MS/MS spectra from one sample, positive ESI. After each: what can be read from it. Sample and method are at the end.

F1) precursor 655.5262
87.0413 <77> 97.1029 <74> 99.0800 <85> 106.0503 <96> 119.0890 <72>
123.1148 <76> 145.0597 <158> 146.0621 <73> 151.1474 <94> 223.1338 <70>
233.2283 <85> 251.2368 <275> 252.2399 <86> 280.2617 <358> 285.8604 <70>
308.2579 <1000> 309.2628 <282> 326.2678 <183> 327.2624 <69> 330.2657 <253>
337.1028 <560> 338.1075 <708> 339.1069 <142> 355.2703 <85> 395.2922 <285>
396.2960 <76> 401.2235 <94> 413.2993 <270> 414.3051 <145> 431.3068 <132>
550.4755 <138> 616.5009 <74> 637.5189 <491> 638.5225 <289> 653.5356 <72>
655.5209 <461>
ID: Ion C37H71N2O7+, likely [M+H]+ of C37H70N2O7; structure open. It comes off at 562 s.

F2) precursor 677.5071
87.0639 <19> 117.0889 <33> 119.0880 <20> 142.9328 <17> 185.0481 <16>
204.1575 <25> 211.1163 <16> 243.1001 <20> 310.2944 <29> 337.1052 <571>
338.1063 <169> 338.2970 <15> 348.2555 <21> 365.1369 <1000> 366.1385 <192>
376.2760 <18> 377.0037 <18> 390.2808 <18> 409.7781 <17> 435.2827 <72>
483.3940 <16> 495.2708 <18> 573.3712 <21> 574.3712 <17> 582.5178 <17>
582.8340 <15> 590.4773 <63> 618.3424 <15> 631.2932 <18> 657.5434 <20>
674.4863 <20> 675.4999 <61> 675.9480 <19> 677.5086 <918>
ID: Tentative composition C37H70N2NaO7+. It comes off at 562 s.

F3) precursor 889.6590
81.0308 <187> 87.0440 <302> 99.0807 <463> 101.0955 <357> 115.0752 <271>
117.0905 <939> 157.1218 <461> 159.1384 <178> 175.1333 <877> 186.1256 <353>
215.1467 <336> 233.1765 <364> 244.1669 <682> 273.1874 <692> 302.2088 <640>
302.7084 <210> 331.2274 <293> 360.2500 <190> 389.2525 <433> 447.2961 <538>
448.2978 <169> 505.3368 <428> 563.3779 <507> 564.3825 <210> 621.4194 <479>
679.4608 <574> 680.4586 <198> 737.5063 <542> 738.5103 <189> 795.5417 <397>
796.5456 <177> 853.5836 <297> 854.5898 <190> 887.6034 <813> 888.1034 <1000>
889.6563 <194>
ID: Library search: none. No confident formula. Small ions: 157.1218 C9H17O2+, 117.0905 C6H13O2+, 115.0752 C6H11O2+, 101.0955 C6H13O+, 99.0807 C6H11O+, 87.0440 C4H7O2+. It comes off at 563 s.

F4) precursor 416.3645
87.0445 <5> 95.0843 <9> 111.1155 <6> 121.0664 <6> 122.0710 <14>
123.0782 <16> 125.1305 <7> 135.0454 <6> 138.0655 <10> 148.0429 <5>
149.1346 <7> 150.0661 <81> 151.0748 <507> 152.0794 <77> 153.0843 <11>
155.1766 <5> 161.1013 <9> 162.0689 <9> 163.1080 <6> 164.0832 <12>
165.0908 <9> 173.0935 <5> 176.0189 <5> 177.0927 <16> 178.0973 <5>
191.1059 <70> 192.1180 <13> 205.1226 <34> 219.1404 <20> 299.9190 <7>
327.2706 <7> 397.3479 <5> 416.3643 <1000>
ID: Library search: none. Candidate ion formulas, none certain: C24H51NO2P+ (score 0.09, explains 41%). It comes off at 563 s.

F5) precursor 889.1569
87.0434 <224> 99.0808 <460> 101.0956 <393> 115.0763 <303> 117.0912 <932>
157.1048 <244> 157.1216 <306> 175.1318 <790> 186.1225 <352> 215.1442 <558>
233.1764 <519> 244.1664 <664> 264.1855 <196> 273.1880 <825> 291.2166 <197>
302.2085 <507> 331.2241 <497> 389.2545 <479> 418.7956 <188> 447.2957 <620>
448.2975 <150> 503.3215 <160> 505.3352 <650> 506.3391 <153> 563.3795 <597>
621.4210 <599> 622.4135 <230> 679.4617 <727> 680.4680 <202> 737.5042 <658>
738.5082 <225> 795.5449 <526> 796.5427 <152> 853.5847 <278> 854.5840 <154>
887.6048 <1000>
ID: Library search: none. No confident formula. Small ions: 157.1216 C9H17O2+, 117.0912 C6H13O2+, 101.0956 C6H13O+, 87.0434 C4H7O2+. It comes off at 563 s.

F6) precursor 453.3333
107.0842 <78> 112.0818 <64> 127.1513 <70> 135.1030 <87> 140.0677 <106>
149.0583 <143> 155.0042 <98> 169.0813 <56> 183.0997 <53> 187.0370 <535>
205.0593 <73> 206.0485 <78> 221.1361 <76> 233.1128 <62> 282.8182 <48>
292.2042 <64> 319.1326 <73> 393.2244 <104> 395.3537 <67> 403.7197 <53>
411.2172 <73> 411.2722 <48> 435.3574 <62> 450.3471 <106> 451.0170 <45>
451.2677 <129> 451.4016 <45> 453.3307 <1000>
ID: Tentative composition C28H46NaO3+. This ion alone may not settle the call. It comes off at 563 s.

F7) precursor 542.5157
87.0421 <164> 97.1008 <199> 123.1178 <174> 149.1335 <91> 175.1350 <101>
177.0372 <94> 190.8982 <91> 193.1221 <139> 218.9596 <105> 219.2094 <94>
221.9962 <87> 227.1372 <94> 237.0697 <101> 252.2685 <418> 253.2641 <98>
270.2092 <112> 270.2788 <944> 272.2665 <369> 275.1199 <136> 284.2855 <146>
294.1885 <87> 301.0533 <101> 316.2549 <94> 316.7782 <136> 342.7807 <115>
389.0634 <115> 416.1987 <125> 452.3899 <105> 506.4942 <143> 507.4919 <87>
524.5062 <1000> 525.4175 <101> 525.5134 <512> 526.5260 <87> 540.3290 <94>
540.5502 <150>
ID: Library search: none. No confident formula. Mass differences fit 2 H2O to 506.4942. Small ions: 97.1008 C7H13+. It comes off at 564 s.

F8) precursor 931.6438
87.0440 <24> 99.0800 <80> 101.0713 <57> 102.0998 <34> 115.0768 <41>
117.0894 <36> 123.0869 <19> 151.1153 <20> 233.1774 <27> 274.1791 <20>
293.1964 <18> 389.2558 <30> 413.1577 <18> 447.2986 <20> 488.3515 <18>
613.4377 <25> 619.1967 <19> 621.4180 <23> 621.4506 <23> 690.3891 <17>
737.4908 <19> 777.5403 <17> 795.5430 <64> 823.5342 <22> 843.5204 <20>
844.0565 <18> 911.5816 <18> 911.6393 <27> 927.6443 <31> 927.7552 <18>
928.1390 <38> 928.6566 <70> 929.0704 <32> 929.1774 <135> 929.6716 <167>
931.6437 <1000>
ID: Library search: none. No confident formula. Small ions: 99.0800 C6H11O+, 87.0440 C4H7O2+. It comes off at 566 s.

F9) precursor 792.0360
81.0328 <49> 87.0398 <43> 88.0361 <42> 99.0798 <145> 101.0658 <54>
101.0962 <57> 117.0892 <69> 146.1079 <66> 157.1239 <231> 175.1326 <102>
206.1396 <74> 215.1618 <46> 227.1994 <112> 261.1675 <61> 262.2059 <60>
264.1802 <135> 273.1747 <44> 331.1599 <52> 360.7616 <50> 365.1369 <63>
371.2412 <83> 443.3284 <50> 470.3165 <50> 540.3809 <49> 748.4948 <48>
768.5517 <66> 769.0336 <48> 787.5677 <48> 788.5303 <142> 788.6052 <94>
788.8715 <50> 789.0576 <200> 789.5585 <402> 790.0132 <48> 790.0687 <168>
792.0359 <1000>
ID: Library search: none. No confident formula. Small ions: 101.0962 C6H13O+, 99.0798 C6H11O+. It comes off at 566 s.

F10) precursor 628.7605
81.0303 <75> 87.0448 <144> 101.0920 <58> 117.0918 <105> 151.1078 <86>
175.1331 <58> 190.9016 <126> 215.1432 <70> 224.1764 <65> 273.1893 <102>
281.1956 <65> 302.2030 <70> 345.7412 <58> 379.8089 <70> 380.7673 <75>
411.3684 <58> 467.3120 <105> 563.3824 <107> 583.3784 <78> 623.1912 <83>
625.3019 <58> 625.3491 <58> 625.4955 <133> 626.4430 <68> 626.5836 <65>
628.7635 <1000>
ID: Likely inorganic or metal-containing ion. A better scan would help confirm this. Estimated probability 0.66. It comes off at 566 s.

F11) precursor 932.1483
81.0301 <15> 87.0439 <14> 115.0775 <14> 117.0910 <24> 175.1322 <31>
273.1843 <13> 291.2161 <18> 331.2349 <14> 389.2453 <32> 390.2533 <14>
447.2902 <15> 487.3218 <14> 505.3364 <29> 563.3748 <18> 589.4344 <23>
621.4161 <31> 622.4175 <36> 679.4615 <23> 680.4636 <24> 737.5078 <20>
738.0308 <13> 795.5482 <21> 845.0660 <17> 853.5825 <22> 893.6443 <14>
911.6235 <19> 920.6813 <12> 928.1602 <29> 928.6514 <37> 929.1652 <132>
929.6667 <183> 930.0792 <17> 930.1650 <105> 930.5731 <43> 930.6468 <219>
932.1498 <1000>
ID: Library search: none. No confident formula. Small ions: 117.0910 C6H13O2+, 87.0439 C4H7O2+. It comes off at 568 s.

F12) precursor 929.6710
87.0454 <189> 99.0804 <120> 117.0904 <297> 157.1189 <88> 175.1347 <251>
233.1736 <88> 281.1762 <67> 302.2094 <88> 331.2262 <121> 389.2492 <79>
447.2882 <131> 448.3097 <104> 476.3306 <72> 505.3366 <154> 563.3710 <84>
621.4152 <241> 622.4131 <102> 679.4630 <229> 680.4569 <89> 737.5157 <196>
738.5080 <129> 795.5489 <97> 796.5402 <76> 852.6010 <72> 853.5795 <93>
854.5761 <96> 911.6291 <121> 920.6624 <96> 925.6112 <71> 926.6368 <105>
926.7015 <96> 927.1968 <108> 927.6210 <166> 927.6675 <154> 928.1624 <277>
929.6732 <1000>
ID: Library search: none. No confident formula. Small ions: 117.0904 C6H13O2+, 99.0804 C6H11O+. It comes off at 568 s.

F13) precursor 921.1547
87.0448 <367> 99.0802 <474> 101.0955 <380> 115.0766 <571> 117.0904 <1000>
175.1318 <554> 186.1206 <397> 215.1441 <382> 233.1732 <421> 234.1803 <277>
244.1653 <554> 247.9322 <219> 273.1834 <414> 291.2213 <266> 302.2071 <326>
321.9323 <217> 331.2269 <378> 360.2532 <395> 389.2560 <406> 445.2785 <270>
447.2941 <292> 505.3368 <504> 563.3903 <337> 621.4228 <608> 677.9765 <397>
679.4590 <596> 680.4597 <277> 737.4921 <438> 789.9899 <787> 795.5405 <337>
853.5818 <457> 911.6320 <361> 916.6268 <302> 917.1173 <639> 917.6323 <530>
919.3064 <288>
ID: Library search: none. No confident formula. Small ions: 117.0904 C6H13O2+, 101.0955 C6H13O+, 99.0802 C6H11O+. It comes off at 569 s.

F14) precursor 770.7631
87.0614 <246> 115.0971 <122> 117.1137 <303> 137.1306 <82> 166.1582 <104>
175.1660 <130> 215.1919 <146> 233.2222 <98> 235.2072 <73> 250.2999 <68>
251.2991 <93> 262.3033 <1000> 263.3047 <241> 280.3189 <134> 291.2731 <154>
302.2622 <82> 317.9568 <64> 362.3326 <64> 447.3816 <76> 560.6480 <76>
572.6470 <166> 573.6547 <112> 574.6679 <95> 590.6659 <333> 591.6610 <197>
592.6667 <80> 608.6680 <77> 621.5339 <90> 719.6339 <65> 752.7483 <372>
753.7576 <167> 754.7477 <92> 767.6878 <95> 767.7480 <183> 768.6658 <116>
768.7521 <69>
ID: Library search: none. No confident formula. Small ions: 166.1582 C11H20N+, 117.1137 C4H13N4+, 115.0971 C4H11N4+. It comes off at 579 s.

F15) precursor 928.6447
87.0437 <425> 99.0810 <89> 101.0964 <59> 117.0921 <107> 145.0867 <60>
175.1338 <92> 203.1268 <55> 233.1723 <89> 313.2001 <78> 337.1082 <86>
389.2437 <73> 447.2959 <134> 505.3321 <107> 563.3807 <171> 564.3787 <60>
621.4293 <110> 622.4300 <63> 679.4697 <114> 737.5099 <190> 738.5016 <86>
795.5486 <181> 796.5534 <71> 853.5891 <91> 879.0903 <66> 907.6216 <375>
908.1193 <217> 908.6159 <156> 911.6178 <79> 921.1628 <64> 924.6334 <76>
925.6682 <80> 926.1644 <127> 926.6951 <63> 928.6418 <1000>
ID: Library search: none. No confident formula. Mass differences fit NH3 to 911.6178. Small ions: 101.0964 C6H13O+, 87.0437 C4H7O2+. It comes off at 579 s.

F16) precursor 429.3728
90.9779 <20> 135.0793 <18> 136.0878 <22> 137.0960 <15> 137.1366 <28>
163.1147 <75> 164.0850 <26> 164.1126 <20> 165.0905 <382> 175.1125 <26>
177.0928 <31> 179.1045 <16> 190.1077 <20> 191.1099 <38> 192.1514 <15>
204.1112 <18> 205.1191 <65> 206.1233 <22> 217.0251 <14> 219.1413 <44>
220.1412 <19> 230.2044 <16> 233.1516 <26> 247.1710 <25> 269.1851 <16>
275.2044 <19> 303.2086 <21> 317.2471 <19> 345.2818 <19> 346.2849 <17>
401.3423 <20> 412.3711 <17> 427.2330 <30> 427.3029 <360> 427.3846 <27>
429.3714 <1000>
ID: The ion is C29H49O2+. A better scan would help confirm this. It comes off at 580 s.

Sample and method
Species: Homo sapiens
Acquired on: maXis
Material: feces
Dataset: Danone fermentation study
Repository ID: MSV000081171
